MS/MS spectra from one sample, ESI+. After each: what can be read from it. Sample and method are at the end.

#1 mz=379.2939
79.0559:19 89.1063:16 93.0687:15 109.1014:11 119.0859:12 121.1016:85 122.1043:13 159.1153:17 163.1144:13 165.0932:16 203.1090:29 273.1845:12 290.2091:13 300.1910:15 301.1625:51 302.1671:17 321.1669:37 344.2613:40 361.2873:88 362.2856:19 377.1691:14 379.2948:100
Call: Tentative composition C22H39N2O3+. This scan alone may not settle the call. Eluted at 4.6 min.

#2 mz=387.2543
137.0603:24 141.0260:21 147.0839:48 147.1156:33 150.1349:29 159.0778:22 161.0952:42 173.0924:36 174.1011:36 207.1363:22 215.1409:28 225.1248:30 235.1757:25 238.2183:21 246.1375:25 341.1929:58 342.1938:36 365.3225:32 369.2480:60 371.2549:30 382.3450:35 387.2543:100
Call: Tentative composition C24H35O4+. Eluted at 4.7 min.

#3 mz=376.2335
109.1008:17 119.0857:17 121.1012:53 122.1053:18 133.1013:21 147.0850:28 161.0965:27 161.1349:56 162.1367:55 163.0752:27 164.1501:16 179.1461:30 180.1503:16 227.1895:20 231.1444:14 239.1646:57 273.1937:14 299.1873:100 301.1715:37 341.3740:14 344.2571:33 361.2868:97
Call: Composition C18H34NO7+; not identified further. This scan alone may not settle the call. Eluted at 4.7 min.

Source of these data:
Organism: Homo sapiens
Mass spectrometer: maXis
Study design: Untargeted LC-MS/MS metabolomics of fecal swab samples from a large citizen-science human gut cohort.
Material: feces
Extract: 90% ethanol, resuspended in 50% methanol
Clinical group: unhealthy (not otherwise specified)
Data set: AmericanGut3K dataset
Accession: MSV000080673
